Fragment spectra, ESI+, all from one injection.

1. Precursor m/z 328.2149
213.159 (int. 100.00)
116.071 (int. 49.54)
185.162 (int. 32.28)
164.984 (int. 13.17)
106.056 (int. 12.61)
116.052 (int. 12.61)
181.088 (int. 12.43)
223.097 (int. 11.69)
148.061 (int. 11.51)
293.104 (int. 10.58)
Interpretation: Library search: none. No confident formula. By mass alone: 116.071 C5H10NO2+. Eluted at 2.2 min.

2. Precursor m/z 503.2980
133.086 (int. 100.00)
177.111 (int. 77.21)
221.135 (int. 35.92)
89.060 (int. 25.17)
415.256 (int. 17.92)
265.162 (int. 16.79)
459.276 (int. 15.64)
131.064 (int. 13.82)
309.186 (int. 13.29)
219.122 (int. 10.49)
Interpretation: Likely undecaethylene glycol, OCCOCCOCCOCCOCCOCCOCCOCCOCCOCCOCCO (C22H46O12, [M+H]+). Eluted at 2.9 min.
Possible structures for C22H46O12 [M+H]+ (probability): undecaethylene glycol, OCCOCCOCCOCCOCCOCCOCCOCCOCCOCCOCCO (82%); not listed (18%)
Fragment ions: 89.060: C4H9O2+ from *CCOCCO; 133.086: C6H13O3+ from *CCOCCOCCO; 177.111: C8H17O4+ from *CCOCCOCCOCCO; 219.122: C10H19O5+; 415.256: C18H39O10+ from *OCCOCCOCCOCCOCCOCCOCCOCCOCCO

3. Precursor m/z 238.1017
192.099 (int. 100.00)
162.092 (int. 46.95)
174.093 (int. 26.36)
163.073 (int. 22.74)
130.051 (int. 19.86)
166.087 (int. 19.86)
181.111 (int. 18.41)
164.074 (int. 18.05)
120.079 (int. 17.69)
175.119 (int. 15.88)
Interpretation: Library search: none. No confident formula. Losses from the precursor: CH2O2 to 192.099, C2H5NO2 to 163.073. Eluted at 0.9 min.

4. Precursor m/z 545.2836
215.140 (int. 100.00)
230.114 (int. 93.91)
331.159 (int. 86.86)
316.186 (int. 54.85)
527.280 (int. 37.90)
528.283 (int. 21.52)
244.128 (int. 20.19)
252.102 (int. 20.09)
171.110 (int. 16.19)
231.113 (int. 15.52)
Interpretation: Ion C23H41N6O9+, likely [M+H]+ of C23H40N6O9; structure open. This scan alone may not settle the call. Eluted at 2.1 min.
Fragment ions: 215.140: C10H19N2O3+; 230.114: C9H16N3O4+; 231.113: C13H15N2O2+; 252.102: C16H14NO2+; 527.280: C23H39N6O8+ loss of H2O

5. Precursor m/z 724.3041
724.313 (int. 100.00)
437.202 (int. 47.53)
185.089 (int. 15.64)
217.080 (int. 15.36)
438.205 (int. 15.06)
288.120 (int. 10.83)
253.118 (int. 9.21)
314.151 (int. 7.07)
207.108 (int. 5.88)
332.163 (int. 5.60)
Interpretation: Ion C31H46N7O13+, likely [M+H]+ of C31H45N7O13; structure open. Likely class: Polypeptides. Eluted at 2.5 min.
Possible structures for C31H45N7O13 [M+H]+ (probability): CC(NC(=O)C(CCC(=O)O)NC(=O)C(N)CO)C(=O)N1CCCC1C(=O)NC(CO)C(=O)NC(Cc1ccccc1)C(=O)NC(CO)C(=O)O (in silico) (16%); CC(NC(=O)C(CO)NC(=O)C(N)CCC(=O)O)C(=O)N1CCCC1C(=O)NC(CO)C(=O)NC(Cc1ccccc1)C(=O)NC(CO)C(=O)O (in silico) (4%); not listed (80%)

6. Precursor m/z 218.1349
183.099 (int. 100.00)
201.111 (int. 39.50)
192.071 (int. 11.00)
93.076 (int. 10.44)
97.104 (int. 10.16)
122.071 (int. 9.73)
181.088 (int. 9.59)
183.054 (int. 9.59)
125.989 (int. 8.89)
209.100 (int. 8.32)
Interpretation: Best ion formula, uncertain: C10H20NO4+. This scan alone may not settle the call. Eluted at 2.2 min.

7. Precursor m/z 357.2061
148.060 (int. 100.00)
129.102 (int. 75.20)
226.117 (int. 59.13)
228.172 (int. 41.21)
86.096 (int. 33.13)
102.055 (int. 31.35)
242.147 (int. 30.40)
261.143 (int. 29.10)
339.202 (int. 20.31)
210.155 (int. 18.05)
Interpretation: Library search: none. No confident formula. By mass alone: 102.055 C4H8NO2+, 86.096 C5H12N+. Possible markers: 86.096 (leucine or isoleucine immonium). Eluted at 2.5 min.

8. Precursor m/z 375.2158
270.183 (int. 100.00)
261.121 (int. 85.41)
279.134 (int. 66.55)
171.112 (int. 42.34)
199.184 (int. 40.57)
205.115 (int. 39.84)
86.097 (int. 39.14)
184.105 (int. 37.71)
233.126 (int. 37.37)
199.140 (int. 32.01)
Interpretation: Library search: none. No confident formula. Losses from the precursor: C6H8O6 to 199.184. By mass alone: 86.097 C5H12N+. Possible markers: 86.097 (leucine or isoleucine immonium). Eluted at 2.1 min.

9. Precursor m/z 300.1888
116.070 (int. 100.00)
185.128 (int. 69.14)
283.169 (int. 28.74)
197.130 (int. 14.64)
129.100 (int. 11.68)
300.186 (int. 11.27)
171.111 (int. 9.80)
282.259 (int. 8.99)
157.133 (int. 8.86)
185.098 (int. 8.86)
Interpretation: Best ion formula, uncertain: C14H26N3O4+. Likely class: Carboxylic acids and derivatives. Eluted at 2.3 min.
Possible structures for C14H25N3O4 [M+H]+ (probability): Leu-Ala-Pro, CC(C)CC(N)C(=O)NC(C)C(=O)N1CCCC1C(=O)O (14%); Ala-Leu-Pro, CC(C)CC(NC(=O)C(C)N)C(=O)N1CCCC1C(=O)O (9%); Ala-Ile-Pro, CCC(C)C(NC(=O)C(C)N)C(=O)N1CCCC1C(=O)O (7%); not listed (70%)
Fragment ions: 116.070: C5H10NO2+; 157.133: C8H17N2O+; 185.098: C13H13O+; 185.128: C9H17N2O2+; 197.130: C10H17N2O2+

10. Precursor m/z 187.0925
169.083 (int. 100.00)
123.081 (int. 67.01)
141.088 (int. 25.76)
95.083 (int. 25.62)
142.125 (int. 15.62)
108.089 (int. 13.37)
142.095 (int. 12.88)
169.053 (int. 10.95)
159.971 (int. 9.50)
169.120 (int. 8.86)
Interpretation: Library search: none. No confident formula. Losses from the precursor: H2O to 169.083, CH2O2 to 141.088. Eluted at 2.6 min.

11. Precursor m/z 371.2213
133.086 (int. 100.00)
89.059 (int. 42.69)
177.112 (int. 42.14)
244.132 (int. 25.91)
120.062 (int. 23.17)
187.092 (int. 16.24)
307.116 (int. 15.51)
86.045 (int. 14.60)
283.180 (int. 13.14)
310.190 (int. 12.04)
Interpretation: Best ion formula, uncertain: C16H35O9+. This scan alone may not settle the call. Eluted at 2.6 min.

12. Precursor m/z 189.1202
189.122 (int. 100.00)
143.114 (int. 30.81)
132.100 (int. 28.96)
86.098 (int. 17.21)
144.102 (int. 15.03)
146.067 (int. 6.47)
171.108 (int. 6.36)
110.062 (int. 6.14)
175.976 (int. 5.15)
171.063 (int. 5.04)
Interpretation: Best ion formula, uncertain: C8H17N2O3+. This scan alone may not settle the call. Eluted at 0.8 min.

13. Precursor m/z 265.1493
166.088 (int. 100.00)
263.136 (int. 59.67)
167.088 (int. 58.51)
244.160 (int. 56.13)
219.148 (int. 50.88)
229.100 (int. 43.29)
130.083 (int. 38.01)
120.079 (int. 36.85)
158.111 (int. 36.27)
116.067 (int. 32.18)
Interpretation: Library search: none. No confident formula. Losses from the precursor: CH2O2 to 219.148. Eluted at 2.3 min.

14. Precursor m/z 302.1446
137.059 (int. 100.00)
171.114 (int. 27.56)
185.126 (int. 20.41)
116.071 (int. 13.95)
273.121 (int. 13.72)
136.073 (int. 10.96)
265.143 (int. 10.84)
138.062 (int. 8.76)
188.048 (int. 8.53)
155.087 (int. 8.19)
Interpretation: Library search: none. No confident formula. By mass alone: 155.087 C12H11+, 116.071 C5H10NO2+. Eluted at 2.4 min.

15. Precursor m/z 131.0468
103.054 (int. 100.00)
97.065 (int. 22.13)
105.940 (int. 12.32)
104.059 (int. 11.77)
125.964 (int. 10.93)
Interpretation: The ion is C9H7O+. This scan alone may not settle the call. Eluted at 0.8 min.
Possible structures for C9H8O2 [M+H-H2O]+ (probability): Cinnamic acid, O=C(O)C=Cc1ccccc1 (17%); not listed (83%)
Fragment ions: 103.054: C8H7+ loss of CO

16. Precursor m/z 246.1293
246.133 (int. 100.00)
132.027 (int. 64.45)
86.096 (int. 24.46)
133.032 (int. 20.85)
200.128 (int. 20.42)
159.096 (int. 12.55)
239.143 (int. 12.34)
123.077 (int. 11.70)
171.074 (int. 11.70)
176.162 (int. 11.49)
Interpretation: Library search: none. No confident formula. Losses from the precursor: CH2O2 to 200.128. By mass alone: 86.096 C5H12N+. Possible markers: 86.096 (leucine or isoleucine immonium). Eluted at 2.2 min.

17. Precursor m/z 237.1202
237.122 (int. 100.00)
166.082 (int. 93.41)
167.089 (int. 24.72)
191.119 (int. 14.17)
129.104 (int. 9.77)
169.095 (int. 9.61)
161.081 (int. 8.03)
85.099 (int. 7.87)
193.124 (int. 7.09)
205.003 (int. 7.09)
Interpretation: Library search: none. No confident formula. Eluted at 1.7 min.

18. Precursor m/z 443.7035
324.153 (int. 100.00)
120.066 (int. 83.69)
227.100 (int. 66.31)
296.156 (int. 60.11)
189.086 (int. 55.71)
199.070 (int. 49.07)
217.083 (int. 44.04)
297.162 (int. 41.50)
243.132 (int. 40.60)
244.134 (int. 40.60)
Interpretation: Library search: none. No confident formula. By mass alone: 120.066 C4H10NO3+. Eluted at 2.5 min.

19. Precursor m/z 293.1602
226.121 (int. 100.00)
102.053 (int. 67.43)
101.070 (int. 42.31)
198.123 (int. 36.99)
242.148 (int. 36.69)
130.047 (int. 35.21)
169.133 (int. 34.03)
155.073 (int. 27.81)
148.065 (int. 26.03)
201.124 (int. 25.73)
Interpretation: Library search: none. No confident formula. By mass alone: 101.070 C4H9N2O+. Eluted at 2.6 min.

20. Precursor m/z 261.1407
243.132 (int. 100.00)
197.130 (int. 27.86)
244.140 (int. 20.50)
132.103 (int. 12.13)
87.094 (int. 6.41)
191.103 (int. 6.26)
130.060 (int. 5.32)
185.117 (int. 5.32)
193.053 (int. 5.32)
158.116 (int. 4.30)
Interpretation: Best ion formula, uncertain: C11H21N2O5+. This scan alone may not settle the call. Eluted at 0.8 min.

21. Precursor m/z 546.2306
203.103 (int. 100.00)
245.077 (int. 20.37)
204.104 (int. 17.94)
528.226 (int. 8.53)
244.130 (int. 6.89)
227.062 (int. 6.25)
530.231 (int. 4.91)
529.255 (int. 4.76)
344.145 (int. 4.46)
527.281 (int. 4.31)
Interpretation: Best ion formula, uncertain: C22H36N5O11+. This scan alone may not settle the call. Eluted at 2.0 min.
Possible structures for C22H35N5O11 [M+H]+ (probability): CC(C)C(NC(=O)C(N)CC(=O)O)C(=O)N1CCCC1C(=O)NC(CO)C(=O)NC(CCC(=O)O)C(=O)O (in silico) (10%); not listed (90%)
Fragment ions: 203.103: C8H15N2O4+; 244.130: C10H18N3O4+; 245.077: C9H13N2O6+; 528.226: C22H34N5O10+ loss of H2O

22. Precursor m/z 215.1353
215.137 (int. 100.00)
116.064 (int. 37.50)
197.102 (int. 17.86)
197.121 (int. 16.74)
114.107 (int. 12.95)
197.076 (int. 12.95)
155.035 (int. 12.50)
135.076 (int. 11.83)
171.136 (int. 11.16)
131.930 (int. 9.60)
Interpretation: Best ion formula, uncertain: C10H19N2O3+. This scan alone may not settle the call. Eluted at 0.9 min.

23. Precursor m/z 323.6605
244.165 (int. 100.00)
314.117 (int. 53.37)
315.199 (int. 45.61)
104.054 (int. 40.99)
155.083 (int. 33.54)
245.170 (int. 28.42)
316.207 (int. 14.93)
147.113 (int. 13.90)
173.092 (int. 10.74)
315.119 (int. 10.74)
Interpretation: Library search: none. No confident formula. Eluted at 1.6 min.

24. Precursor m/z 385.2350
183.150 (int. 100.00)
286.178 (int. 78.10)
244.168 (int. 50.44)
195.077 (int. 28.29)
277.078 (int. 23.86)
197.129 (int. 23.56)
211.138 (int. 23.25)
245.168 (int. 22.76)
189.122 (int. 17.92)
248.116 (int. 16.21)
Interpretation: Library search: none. No confident formula. Eluted at 2.4 min.

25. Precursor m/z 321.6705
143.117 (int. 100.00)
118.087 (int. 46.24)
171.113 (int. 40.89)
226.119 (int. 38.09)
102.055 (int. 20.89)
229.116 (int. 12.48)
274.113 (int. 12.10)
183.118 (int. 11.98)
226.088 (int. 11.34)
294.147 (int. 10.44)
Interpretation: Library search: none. No confident formula. By mass alone: 118.087 C5H12NO2+, 102.055 C4H8NO2+. Eluted at 2.7 min.

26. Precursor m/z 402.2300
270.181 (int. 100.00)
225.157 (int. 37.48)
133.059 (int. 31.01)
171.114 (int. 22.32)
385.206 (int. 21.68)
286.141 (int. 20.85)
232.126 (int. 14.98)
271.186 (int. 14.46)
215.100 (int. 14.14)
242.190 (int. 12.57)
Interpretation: Best ion formula, uncertain: C17H32N5O6+. The call may need more than this one scan. Eluted at 2.1 min.
Fragment ions: 171.114: C8H15N2O2+; 215.100: C4H15N4O6+; 225.157: C7H21N4O4+; 286.141: C12H20N3O5+; 385.206: C17H29N4O6+ loss of NH3

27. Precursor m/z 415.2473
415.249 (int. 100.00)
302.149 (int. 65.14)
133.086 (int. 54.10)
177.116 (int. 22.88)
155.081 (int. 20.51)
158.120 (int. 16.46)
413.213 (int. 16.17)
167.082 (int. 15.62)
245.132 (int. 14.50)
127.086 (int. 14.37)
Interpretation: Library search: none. No confident formula. Eluted at 2.8 min.

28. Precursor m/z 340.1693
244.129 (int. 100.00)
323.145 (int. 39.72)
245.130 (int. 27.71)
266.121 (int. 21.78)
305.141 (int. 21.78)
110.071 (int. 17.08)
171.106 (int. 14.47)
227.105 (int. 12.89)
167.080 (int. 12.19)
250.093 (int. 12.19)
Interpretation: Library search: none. No confident formula. Losses from the precursor: NH3 to 323.145. Eluted at 2.0 min.

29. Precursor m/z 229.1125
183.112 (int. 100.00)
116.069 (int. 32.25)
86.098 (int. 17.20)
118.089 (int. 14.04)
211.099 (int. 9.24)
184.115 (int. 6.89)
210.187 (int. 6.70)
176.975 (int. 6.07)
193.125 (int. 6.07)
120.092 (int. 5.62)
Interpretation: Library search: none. No confident formula. By mass alone: 116.069 C5H10NO2+, 86.098 C5H12N+. Possible markers: 86.098 (leucine or isoleucine immonium). Eluted at 1.8 min.

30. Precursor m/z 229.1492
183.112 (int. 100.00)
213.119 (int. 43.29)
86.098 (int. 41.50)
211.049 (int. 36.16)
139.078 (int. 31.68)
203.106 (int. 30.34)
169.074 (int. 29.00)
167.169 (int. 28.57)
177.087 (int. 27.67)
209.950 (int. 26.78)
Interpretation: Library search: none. No confident formula. By mass alone: 86.098 C5H12N+. Possible markers: 86.098 (leucine or isoleucine immonium). Eluted at 1.2 min.

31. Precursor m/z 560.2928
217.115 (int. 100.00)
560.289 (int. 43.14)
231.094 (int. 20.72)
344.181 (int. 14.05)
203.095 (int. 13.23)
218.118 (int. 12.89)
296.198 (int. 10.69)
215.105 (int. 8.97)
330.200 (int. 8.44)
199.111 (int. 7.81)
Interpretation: Best ion formula, uncertain: C24H42N5O10+. This scan alone may not settle the call. Eluted at 2.3 min.

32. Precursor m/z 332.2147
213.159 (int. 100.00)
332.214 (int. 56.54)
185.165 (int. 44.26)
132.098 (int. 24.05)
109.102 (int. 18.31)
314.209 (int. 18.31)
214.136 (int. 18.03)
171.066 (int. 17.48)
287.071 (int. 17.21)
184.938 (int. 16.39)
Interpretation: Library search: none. No confident formula. Losses from the precursor: H2O to 314.209. By mass alone: 109.102 C8H13+. Eluted at 1.9 min.

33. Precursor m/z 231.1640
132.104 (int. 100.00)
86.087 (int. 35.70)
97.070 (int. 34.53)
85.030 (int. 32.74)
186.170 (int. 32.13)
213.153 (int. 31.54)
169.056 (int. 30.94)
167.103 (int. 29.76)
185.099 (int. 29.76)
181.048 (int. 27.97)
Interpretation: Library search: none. No confident formula. Eluted at 2.0 min.

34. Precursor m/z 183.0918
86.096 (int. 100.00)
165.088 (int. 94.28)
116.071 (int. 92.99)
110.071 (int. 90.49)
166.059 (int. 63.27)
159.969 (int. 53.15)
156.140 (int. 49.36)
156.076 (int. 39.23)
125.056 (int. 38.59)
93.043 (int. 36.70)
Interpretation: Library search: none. No confident formula. Eluted at 1.3 min.

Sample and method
Organism: Mus musculus
Mass spectrometer: maXis
Preparation in this study: Mouse samples and SA113 culture extracts (EtOAc/CHCl3 or MeOH) analysed by LC-MS on a maXis qTOF instrument.
Sample: group: G3
Data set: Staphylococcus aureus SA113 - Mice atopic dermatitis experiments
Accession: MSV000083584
